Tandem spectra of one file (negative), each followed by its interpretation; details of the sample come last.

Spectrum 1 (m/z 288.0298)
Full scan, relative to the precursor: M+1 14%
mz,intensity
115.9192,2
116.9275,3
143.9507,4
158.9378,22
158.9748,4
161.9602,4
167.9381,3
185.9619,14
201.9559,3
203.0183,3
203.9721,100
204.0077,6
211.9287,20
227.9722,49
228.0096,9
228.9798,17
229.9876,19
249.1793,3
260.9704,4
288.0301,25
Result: Reads as inorganic or metal-containing ion. (p = 0.80). Observed at 12.3 min. CE 30.

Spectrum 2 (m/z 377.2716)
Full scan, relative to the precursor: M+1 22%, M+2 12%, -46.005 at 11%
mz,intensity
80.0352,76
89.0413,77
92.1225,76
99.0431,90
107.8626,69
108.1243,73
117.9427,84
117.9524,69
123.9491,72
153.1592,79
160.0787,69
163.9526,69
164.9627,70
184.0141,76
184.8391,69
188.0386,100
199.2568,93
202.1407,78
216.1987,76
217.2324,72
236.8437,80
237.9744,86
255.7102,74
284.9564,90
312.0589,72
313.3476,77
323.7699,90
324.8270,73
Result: Best ion formula, uncertain: C23H37O4-. Some main peaks are unassigned, so the spectrum may be mixed. Observed at 12.3 min. CE 30.

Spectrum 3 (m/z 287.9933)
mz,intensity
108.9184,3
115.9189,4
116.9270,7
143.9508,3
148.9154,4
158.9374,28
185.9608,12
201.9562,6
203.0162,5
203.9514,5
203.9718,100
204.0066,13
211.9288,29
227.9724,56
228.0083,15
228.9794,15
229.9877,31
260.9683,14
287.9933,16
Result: Reads as inorganic or metal-containing ion. (p = 0.80) The spectrum may be mixed. Observed at 12.3 min. CE 30.

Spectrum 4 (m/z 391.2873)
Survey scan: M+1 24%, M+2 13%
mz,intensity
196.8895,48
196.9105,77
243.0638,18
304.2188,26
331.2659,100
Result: Best ion formula, uncertain: C24H39O4-. Some main peaks are unassigned, so the spectrum may be mixed. Observed at 12.3 min. CE 30.

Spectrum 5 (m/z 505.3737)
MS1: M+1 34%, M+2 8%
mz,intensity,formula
125.9419,5,
301.1382,5,
304.2362,5,
331.2659,27,
411.4369,5,
445.3525,100,C25H49O6-
Result: Composition C27H53O8-; not identified further. This scan alone may not settle the call. (p = 0.91). Observed at 12.3 min. CE 30.

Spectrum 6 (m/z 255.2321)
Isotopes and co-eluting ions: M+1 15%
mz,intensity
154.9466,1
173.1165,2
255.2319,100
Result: Best ion formula, uncertain: C16H31O2-. This scan alone may not settle the call. Observed at 12.4 min. CE 30.

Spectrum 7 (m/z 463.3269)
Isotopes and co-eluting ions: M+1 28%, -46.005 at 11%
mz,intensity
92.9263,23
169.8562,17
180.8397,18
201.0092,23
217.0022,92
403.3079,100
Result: Best ion formula, uncertain: C24H47O8-. This scan alone may not settle the call. Some main peaks are unassigned, so the spectrum may be mixed. Observed at 12.4 min. CE 30.

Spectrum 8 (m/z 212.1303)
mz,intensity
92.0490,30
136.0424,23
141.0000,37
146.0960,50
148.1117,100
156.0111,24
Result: Not annotated. The spectrum may be mixed. Observed at 12.4 min. CE 30.

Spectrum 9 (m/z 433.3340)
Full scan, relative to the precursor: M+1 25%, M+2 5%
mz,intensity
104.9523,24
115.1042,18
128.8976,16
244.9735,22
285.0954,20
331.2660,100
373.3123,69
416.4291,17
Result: Best ion formula, uncertain: C27H45O4-. This scan alone may not settle the call. Observed at 12.4 min. CE 30.

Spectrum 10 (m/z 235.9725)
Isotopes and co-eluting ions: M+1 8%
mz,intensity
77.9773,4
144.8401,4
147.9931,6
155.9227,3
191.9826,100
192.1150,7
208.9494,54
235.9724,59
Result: Reads as inorganic or metal-containing ion. (p = 0.80). Observed at 12.4 min. CE 30.

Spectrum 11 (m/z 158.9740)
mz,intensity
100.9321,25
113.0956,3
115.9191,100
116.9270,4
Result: Reads as inorganic or metal-containing ion. (p = 0.80). Observed at 12.4 min. CE 30.

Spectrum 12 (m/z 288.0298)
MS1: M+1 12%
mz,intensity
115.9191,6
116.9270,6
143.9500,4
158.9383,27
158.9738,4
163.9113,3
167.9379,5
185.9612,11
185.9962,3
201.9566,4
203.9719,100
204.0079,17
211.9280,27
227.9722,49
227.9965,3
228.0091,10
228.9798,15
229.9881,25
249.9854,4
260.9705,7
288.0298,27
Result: Reads as inorganic or metal-containing ion. (p = 0.80). Observed at 12.4 min. CE 30.

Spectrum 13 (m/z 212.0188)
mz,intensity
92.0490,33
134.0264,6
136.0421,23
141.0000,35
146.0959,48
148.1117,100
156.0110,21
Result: Unassigned. The spectrum may be mixed. Observed at 12.4 min. CE 30.

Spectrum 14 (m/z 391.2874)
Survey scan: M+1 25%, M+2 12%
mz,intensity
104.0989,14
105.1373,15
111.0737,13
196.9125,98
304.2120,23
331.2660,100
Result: Best ion formula, uncertain: C24H39O4-. This scan alone may not settle the call. Some main peaks are unassigned, so the spectrum may be mixed. Observed at 12.4 min. CE 30.

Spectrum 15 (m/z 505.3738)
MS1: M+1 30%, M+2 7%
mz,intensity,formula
71.9519,7,
146.0756,7,
202.2092,9,
445.3524,100,C25H49O6-
Result: Composition C27H53O8-; not identified further. This scan alone may not settle the call. (p = 0.91). Observed at 12.4 min. CE 30.

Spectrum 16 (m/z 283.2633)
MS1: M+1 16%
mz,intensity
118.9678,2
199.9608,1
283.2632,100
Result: Composition C18H35O2-; not identified further. This scan alone may not settle the call. Observed at 12.4 min. CE 30.

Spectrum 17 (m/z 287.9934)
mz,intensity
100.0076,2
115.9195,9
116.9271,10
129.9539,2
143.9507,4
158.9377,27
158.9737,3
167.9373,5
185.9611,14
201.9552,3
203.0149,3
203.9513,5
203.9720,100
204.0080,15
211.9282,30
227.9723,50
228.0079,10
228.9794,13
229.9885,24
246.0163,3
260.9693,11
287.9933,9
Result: Reads as inorganic or metal-containing ion. (p = 0.80) The spectrum may be mixed. Observed at 12.4 min. CE 30.

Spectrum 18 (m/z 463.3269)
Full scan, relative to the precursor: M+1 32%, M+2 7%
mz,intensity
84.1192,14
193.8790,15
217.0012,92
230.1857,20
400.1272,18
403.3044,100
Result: Best ion formula, uncertain: C24H47O8-. This scan alone may not settle the call. Some main peaks are unassigned, so the spectrum may be mixed. Observed at 12.4 min. CE 30.

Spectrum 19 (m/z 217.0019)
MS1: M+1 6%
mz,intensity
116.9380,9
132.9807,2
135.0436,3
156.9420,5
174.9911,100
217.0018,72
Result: Tentative formulas, best first: C6H6N2O5P- (46% of fragment height). Observed at 12.4 min. CE 30.

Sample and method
Source: Homo sapiens
Mass spectrometer: Thermo Q Exactive Plus Orbitrap
Run details: material: jejunum lumen supernatant; method: CSH, negative mode; time: time point 20; factor: Time point 20
Study: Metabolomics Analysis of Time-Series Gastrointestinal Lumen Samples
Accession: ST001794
